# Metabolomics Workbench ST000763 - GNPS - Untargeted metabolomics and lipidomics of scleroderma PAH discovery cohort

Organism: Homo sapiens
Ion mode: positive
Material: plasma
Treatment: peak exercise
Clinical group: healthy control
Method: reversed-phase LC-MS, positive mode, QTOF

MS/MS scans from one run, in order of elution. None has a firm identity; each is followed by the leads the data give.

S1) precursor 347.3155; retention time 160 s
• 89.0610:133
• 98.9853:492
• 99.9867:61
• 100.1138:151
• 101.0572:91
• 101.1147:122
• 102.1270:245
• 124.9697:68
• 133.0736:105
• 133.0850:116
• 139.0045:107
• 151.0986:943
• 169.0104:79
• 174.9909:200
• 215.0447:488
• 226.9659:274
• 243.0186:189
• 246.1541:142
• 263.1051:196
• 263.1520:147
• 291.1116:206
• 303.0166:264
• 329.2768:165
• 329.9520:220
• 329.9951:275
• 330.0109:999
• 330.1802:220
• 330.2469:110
Ion formula probably C20H43O4+. A better scan would help confirm this.

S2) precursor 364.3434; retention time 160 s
• 89.0608:240
• 133.0861:77
• 151.0965:999 C6H15O4+
• 347.3161:362 C20H43O4+ loss of NH3
• 364.3419:351 C20H46NO4+ (precursor)
[M+NH4]+ of C20H42O4; probably 2-[2-(2-tetradecoxyethoxy)ethoxy]ethanol, CCCCCCCCCCCCCCOCCOCCOCCO or a near isomer. Likely class: Organooxygen compounds.
Candidates for C20H42O4 [M+NH4]+, with the chance of each: 2-[2-(2-tetradecoxyethoxy)ethoxy]ethanol, CCCCCCCCCCCCCCOCCOCCOCCO (72%); none of these (28%)

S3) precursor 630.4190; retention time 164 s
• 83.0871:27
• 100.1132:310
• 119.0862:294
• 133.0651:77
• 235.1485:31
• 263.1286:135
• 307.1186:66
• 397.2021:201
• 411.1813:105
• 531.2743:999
Small ions: 119.0862 C9H11+, 100.1132 C6H14N+. Formula: undetermined. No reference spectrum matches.

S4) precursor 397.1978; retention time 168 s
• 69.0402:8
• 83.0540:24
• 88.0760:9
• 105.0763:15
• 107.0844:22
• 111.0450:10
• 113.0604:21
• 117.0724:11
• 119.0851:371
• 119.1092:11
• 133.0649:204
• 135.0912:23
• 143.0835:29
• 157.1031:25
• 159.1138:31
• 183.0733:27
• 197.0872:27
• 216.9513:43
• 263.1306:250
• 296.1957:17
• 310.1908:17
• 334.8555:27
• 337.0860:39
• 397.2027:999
Small ions: 135.0912 C8H11N2+, 119.0851 C9H11+, 113.0604 C6H9O2+. Formula: undetermined. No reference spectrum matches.

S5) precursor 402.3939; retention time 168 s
• 55.0558:31
• 57.0732:24
• 83.0851:55 C6H11+
• 88.1106:26
• 100.1124:840 C6H14N+
• 135.1161:31
• 163.1450:41
• 227.2106:18
• 257.0043:21
• 313.3014:21
• 319.1324:21
• 319.1740:36
• 320.1253:29
• 343.1451:22
• 349.3445:189 C24H45O+ loss of 2 H2O + NH3
• 367.3591:355 C24H47O2+ loss of H2O + NH3
• 385.1628:24
• 385.2487:39
• 385.2943:37
• 385.3325:115
• 402.3924:999 C24H52NO3+ (precursor)
Ion formula probably C24H52NO3+.
Candidates, with the chance of each: 24-hydroxytetracosanoate, O=C(O)CCCCCCCCCCCCCCCCCCCCCCCO as [M+NH4]+ (16%); 5-hydroxytetracosanoic acid, CCCCCCCCCCCCCCCCCCCC(O)CCCC(=O)O as [M+NH4]+ (9%); CC(C)CN(C)COC(C)CC(OC(C)(C)CCOC(C)C(C)C)C(C)(C)C as [M+H]+ (6%); N,N-dibutyl-4-(trimethoxymethyl)dodecan-1-amine, CCCCCCCCC(CCCN(CCCC)CCCC)C(OC)(OC)OC as [M+H]+ (6%); none of these (63%)

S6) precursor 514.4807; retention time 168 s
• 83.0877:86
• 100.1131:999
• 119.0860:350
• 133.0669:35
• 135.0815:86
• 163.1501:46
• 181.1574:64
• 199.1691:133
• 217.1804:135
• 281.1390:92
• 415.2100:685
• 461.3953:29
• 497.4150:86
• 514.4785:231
Small ions: 135.0815 C9H11O+, 119.0860 C9H11+, 100.1131 C6H14N+. Formula: undetermined. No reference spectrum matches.

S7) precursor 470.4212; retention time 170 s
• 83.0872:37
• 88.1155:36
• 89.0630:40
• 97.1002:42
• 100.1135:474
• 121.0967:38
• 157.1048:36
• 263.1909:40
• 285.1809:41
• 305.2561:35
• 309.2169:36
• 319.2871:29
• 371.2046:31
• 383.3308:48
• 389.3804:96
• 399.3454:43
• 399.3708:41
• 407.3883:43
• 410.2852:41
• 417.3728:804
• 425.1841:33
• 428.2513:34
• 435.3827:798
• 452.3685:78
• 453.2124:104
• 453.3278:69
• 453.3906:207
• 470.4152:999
Precursor loses H2O + NH3 to 435.3827. Small ions: 97.1002 C7H13+. Formula: undetermined. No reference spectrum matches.

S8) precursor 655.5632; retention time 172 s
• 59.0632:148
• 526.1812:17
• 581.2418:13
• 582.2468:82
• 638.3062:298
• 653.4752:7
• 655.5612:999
Ion formula probably C38H75N2O6+. This ion alone may not settle the call.

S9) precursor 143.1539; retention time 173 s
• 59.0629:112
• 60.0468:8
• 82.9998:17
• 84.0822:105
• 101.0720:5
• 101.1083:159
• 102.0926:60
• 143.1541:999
Likely formula C8H18N2 ([M+H]+, ion C8H19N2+).

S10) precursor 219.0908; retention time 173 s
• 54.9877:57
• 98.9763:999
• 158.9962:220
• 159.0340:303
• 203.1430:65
Reads as metal adduct ion.

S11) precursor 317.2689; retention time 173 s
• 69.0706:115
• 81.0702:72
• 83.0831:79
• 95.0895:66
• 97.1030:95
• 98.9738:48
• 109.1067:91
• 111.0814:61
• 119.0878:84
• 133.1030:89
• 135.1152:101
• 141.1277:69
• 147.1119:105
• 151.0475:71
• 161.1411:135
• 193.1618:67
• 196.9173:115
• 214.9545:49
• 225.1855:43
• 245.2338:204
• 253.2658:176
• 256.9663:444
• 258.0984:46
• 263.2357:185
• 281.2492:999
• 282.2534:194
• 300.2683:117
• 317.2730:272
[M+H]+ of C18H36O4; a weak lead is 9,10-Dihydroxystearic acid, CCCCCCCCC(O)C(O)CCCCCCCC(=O)O or something close to it.

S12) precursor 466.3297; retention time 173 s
• 89.0635:11
• 98.9864:11
• 155.0154:12
• 155.0215:7
• 294.3162:294 C20H40N+
• 312.3262:136 C20H42NO+
• 312.3482:17
• 367.3427:7
• 385.3644:15
• 392.2956:37
• 392.3103:8
• 403.3499:50
• 413.3354:41
• 423.2869:27 C21H44O6P+ loss of C2H5N
• 431.3576:49
• 431.3690:8
• 448.3215:79 C23H47NO5P+ loss of H2O
• 448.3387:16
• 448.3838:12
• 466.3309:999 C23H49NO6P+ (precursor)
Likely the lipid LPE O-18:1 (C23H48NO6P, [M+H]+). A better scan would help confirm this.

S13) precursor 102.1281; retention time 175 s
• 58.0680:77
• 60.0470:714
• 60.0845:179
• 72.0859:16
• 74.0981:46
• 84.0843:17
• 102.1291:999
Ion formula probably C6H16N+.

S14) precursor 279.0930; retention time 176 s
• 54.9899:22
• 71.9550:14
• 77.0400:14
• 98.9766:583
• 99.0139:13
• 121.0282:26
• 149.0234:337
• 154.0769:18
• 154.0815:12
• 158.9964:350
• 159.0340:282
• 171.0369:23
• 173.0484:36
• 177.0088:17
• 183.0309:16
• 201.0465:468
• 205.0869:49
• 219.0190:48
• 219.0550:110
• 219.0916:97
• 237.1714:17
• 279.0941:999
Composition C18H16OP+; not identified further. Much of the strong signal is not assigned to this ion.

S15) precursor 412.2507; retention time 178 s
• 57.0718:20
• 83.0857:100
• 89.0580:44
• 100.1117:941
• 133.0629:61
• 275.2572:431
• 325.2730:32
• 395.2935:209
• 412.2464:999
Small ions: 100.1117 C6H14N+, 83.0857 C6H11+. Formula: undetermined. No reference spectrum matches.

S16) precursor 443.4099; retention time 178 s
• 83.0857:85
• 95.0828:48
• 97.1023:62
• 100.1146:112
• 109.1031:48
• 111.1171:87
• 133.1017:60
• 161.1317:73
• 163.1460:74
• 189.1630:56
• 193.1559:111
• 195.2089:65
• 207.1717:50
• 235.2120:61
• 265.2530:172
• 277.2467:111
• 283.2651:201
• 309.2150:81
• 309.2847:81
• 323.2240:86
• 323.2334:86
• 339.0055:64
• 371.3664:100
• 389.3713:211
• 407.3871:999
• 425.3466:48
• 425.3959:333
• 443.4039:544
Small ions: 133.1017 C10H13+, 111.1171 C8H15+, 97.1023 C7H13+, 83.0857 C6H11+. Formula: undetermined. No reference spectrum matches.

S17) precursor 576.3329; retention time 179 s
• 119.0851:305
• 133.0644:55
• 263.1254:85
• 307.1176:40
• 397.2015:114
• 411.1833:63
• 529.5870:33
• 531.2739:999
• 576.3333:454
Precursor loses C2H7N to 531.2739. Small ions: 119.0851 C9H11+. Formula: undetermined. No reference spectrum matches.

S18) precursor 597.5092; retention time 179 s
• 100.1116:53
• 123.1174:40 C9H15+
• 151.1170:52
• 193.1574:35
• 245.2273:99 C18H29+
• 263.2371:219 C18H31O+
• 279.2372:53
• 280.2314:42
• 280.2635:42
• 281.2493:517 C18H33O2+
• 299.2577:173 C18H35O3+
• 317.2657:311
• 319.2339:79
• 322.2915:45
• 371.3746:36
• 407.3798:48
• 419.3946:39
• 420.3972:52
• 437.3629:53 C27H49O4+
• 526.4677:87
• 537.2859:178
• 544.4775:262
• 561.4845:602 C36H65O4+ loss of 2 H2O
• 562.4858:904
• 579.4221:66
• 579.4960:999 C36H67O5+ loss of H2O
• 580.5004:356
• 597.5175:565
Ion formula probably C36H69O6+.

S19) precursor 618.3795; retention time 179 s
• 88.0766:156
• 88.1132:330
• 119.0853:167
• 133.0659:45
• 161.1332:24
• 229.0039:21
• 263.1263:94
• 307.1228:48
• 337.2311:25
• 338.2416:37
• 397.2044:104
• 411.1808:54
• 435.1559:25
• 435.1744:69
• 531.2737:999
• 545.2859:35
Small ions: 119.0853 C9H11+, 88.1132 C5H14N+, 88.0766 C4H10NO+. Formula: undetermined. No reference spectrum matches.
